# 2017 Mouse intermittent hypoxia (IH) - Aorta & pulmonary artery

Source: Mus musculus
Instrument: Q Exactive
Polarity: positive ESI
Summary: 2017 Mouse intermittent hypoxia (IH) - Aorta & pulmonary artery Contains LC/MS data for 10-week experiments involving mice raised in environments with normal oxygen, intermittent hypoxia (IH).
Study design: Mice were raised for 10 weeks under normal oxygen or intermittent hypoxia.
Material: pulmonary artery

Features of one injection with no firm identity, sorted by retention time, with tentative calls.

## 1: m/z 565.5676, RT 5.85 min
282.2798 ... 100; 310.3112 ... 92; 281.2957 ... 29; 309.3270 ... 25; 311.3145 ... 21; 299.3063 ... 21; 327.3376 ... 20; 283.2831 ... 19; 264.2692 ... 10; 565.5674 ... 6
Assigned ions: 327.3376 C20H43N2O+, 310.3112 C20H40NO+, 309.3270 C20H41N2+, 299.3063 C18H39N2O+, 282.2798 C18H36NO+, 281.2957 C18H37N2+. [M+H]+ of C36H72N2O2; probably N-[2-(hexadecanoylamino)ethyl]octadecanamide, CCCCCCCCCCCCCCCCCC(=O)NCCNC(=O)CCCCCCCCCCCCCCC or a near isomer. Class: Fatty Acyls.
Possible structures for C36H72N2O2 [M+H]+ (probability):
- 73% N-[2-(hexadecanoylamino)ethyl]octadecanamide, CCCCCCCCCCCCCCCCCC(=O)NCCNC(=O)CCCCCCCCCCCCCCC
- 27% something else

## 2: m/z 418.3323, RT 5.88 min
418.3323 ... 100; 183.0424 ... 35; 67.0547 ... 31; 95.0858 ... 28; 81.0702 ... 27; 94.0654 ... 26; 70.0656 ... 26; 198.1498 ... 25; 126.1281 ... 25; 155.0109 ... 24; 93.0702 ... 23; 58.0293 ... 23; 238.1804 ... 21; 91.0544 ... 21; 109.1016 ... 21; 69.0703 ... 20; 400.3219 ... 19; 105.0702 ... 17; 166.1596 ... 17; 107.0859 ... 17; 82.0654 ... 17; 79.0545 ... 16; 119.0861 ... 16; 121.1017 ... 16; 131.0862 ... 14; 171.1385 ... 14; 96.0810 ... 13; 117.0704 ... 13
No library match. No confident formula. Losses from the precursor: H2O to 400.3219. Small ions: 126.1281 C8H16N+, 95.0858 C7H11+, 94.0654 C6H8N+, 93.0702 C7H9+, 81.0702 C6H9+, 70.0656 C4H8N+, 67.0547 C5H7+, 58.0293 C2H4NO+.

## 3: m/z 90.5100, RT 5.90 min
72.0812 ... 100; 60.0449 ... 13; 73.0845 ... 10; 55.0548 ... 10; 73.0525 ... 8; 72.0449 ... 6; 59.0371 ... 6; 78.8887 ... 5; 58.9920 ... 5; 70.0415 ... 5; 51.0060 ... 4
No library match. No confident formula.

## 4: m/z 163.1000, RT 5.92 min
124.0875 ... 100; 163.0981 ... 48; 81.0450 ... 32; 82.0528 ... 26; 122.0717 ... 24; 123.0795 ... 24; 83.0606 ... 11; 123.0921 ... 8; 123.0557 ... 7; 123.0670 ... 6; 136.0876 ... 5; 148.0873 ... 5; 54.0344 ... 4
Assigned ions: 124.0875 C6H10N3+, 123.0921 C7H11N2+, 123.0670 C5H7N4+, 122.0717 C6H8N3+, 83.0606 C4H7N2+, 81.0450 C4H5N2+. C8H11N4+; most likely C8H10N4 as [M+H]+. No structure assigned.

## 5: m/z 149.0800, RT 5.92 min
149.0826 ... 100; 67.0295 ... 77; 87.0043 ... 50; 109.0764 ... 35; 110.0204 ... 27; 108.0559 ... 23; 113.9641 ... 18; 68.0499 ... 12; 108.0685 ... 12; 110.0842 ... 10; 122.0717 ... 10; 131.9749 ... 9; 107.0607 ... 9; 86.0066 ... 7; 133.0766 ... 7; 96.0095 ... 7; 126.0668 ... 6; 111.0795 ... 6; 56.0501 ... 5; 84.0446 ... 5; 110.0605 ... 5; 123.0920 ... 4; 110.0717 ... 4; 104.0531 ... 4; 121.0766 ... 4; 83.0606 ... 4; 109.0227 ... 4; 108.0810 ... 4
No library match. No confident formula. Small ions: 110.0717 C5H8N3+, 84.0446 C4H6NO+, 68.0499 C4H6N+, 67.0295 C3H3N2+, 56.0501 C3H6N+.

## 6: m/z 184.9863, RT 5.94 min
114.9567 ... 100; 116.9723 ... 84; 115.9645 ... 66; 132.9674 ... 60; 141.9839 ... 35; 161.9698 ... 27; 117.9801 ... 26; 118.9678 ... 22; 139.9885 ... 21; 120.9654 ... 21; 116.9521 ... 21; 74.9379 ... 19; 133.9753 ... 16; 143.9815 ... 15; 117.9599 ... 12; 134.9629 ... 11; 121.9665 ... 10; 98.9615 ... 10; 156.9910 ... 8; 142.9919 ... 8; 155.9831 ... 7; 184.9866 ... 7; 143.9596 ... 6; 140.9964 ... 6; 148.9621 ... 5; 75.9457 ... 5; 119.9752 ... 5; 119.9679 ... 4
Reads as inorganic or metal-containing ion.

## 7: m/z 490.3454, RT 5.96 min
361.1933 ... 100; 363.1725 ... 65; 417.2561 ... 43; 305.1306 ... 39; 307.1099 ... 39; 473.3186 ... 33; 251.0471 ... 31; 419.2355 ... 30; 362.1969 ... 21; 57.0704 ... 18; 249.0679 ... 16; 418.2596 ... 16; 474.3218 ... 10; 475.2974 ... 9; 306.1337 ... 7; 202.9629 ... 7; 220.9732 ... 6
Ion formula probably C29H49NO3P+. Class: Benzene and substituted derivatives. A better scan would help confirm this.
Possible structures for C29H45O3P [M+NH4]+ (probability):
- 29% bis(2,4-ditert-butylphenyl) methyl phosphite, COP(Oc1ccc(C(C)(C)C)cc1C(C)(C)C)Oc1ccc(C(C)(C)C)cc1C(C)(C)C
- 8% CC(C)(C)c1ccc(OP(C)(=O)Oc2ccc(C(C)(C)C)cc2C(C)(C)C)c(C(C)(C)C)c1
- 63% something else

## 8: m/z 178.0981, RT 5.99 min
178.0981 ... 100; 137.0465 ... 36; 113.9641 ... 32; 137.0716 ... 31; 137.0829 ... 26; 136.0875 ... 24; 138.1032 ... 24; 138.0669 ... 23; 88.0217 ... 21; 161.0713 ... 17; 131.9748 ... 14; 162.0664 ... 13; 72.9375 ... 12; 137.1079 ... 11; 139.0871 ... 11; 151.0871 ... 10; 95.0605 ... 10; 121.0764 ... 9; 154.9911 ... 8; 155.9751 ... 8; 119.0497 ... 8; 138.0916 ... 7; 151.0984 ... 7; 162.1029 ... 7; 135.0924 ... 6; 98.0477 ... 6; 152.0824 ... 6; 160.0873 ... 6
Ion formula C9H12N3O+; adduct and structure open. A better scan would help confirm this.

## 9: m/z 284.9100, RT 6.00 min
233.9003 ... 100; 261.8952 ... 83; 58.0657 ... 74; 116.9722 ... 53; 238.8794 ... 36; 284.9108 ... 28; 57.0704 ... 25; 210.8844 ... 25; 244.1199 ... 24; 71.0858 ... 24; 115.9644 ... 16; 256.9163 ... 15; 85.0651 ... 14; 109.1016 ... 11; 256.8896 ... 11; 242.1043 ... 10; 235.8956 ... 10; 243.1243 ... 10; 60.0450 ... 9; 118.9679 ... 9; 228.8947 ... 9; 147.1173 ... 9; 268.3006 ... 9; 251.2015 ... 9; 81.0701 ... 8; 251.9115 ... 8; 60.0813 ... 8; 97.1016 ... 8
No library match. No confident formula. Losses from the precursor: CO to 256.9163. Small ions: 81.0701 C6H9+, 71.0858 C5H11+, 60.0813 C3H10N+, 60.0450 C2H6NO+, 58.0657 C3H8N+, 57.0704 C4H9+.

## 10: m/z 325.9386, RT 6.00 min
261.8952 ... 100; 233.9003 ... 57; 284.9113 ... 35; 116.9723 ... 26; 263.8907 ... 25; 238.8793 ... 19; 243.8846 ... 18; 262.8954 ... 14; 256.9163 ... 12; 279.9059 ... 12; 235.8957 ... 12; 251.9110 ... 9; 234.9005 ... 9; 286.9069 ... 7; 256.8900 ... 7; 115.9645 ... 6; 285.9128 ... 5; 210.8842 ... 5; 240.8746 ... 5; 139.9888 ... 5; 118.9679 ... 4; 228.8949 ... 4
Reads as inorganic or metal-containing ion.

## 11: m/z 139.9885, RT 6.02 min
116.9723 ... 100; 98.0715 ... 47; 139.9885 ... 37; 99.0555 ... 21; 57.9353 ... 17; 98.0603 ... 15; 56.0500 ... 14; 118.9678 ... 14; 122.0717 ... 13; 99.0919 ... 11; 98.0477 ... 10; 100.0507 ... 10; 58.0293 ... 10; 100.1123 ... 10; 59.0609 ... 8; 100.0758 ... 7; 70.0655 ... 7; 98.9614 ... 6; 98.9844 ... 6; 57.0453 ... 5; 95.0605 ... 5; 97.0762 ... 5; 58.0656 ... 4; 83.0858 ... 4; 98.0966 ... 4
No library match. No confident formula.

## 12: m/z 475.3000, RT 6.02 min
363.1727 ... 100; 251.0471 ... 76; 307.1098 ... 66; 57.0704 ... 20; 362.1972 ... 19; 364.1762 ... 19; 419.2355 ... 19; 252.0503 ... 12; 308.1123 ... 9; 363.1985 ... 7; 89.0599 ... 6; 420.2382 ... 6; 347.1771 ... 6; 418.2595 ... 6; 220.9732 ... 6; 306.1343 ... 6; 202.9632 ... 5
Fragments: 363.1727 C20H28O4P+, 251.0471 C12H12O4P+. C28H44O4P+; most likely C28H43O4P as [M+H]+. No structure assigned. Class: Organic phosphoric acids and derivatives.
Possible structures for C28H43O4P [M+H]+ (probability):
- 30% bis(2,4-ditert-butylphenyl) hydrogen phosphate, CC(C)(C)c1ccc(OP(=O)(O)Oc2ccc(C(C)(C)C)cc2C(C)(C)C)c(C(C)(C)C)c1
- 7% bis(2,6-ditert-butylphenyl) hydrogen phosphate, CC(C)(C)c1cccc(C(C)(C)C)c1OP(=O)(O)Oc1c(C(C)(C)C)cccc1C(C)(C)C
- 4% CC(C)(C)CC(C)(C)c1ccc(OP(=O)(O)Oc2ccc(C(C)(C)CC(C)(C)C)cc2)cc1
- 3% bis(3,5-ditert-butylphenyl) hydrogen phosphate, CC(C)(C)c1cc(OP(=O)(O)Oc2cc(C(C)(C)C)cc(C(C)(C)C)c2)cc(C(C)(C)C)c1
- 56% something else

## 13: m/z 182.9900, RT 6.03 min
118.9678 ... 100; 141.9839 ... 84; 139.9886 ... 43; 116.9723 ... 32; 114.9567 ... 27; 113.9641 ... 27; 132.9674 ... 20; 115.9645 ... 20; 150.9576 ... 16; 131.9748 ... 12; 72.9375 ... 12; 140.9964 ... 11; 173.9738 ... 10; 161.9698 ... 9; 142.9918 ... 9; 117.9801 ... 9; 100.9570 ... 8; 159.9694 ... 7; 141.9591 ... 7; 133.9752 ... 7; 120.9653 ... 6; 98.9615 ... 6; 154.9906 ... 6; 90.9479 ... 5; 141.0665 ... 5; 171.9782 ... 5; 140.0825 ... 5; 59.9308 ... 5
Reads as inorganic or metal-containing ion.

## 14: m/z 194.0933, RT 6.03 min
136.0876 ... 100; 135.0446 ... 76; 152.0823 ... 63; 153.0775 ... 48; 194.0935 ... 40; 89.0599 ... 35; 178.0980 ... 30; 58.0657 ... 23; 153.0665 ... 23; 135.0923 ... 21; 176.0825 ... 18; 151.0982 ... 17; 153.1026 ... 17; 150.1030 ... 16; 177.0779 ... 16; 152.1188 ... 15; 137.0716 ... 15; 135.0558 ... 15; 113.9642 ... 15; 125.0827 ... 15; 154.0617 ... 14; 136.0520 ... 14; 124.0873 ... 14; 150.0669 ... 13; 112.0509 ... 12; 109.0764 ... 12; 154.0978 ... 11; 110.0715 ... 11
Main product ions: 152.0823 C7H10N3O+, 136.0876 C7H10N3+, 135.0446 C8H7O2+. C9H12N3O2+; most likely C9H11N3O2 as [M+H]+. No structure assigned.

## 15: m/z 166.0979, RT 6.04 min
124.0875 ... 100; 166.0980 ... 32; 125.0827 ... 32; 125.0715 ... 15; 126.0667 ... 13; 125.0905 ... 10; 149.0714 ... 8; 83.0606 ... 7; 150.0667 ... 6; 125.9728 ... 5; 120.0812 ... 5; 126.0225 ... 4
Assigned ions: 126.0667 C5H8N3O+, 125.0715 C6H9N2O+, 124.0875 C6H10N3+. C8H12N3O+; most likely C8H11N3O as [M+H]+. No structure assigned.
Possible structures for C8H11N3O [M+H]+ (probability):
- 9% N-(2,5-dimethylpyrimidin-4-yl)acetamide, CC(=O)Nc1nc(C)ncc1C (in silico)
- 4% CC(=O)Nc1cnc(C)nc1C (in silico)
- 4% CC(=O)Nc1nc(C)cnc1C (in silico)
- 83% something else

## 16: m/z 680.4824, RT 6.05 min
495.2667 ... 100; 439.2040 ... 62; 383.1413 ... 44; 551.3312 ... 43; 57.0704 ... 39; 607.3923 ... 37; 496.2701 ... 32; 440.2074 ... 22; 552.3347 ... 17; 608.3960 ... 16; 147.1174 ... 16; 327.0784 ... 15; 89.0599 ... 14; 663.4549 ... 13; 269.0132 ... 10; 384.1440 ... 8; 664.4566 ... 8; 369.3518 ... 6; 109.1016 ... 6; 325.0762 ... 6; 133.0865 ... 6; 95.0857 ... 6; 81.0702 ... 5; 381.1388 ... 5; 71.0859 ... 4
Peaks explained: 551.3312 C34H48O4P+, 495.2667 C30H40O4P+, 439.2040 C26H32O4P+, 383.1413 C22H24O4P+. Tentatively Tris(2,4-di-tert-butylphenyl)phosphate, CC(C)(C)c1ccc(OP(=O)(Oc2ccc(C(C)(C)C)cc2C(C)(C)C)Oc2ccc(C(C)(C)C)cc2C(C)(C)C)c(C(C)(C)C)c1 (C42H63O4P, [M+NH4]+). Class: Organic phosphoric acids and derivatives.
Possible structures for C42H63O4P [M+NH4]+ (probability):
- 59% Tris(2,4-di-tert-butylphenyl)phosphate, CC(C)(C)c1ccc(OP(=O)(Oc2ccc(C(C)(C)C)cc2C(C)(C)C)Oc2ccc(C(C)(C)C)cc2C(C)(C)C)c(C(C)(C)C)c1
- 41% something else

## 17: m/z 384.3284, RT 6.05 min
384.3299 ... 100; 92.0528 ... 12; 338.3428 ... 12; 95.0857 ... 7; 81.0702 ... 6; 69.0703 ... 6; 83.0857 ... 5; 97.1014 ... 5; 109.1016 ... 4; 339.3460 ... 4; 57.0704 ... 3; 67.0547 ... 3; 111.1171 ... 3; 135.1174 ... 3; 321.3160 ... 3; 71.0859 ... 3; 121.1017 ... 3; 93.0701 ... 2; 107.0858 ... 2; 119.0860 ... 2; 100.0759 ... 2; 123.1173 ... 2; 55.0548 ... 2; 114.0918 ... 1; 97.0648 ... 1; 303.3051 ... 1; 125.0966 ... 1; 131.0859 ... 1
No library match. No confident formula. Small ions: 109.1016 C8H13+, 97.1014 C7H13+, 95.0857 C7H11+, 83.0857 C6H11+, 81.0702 C6H9+, 69.0703 C5H9+, 67.0547 C5H7+, 57.0704 C4H9+.

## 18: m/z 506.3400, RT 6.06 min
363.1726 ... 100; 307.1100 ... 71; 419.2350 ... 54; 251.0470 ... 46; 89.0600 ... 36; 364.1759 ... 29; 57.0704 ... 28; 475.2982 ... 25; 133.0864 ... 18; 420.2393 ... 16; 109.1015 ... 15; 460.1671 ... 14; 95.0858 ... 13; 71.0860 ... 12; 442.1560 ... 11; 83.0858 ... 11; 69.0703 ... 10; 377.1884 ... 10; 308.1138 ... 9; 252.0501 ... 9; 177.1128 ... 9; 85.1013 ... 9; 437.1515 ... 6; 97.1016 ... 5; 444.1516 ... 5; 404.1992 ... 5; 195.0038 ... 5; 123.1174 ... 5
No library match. No confident formula. Losses from the precursor: CH5N to 475.2982. Small ions: 133.0864 C6H13O3+, 109.1015 C8H13+, 95.0858 C7H11+, 89.0600 C4H9O2+, 83.0858 C6H11+, 71.0860 C5H11+, 69.0703 C5H9+, 57.0704 C4H9+.

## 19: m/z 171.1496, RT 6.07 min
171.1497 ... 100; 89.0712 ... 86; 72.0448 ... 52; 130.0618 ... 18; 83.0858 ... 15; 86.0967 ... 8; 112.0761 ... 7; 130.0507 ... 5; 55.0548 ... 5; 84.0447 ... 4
Peaks explained: 89.0712 C3H9N2O+, 83.0858 C6H11+, 72.0448 C3H6NO+. C9H19N2O+; most likely C9H18N2O as [M+H]+. No structure assigned.
Possible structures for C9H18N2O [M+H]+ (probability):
- 45% 3-Cyclohexyl-1,1-dimethylurea, CN(C)C(=O)NC1CCCCC1
- 55% something else
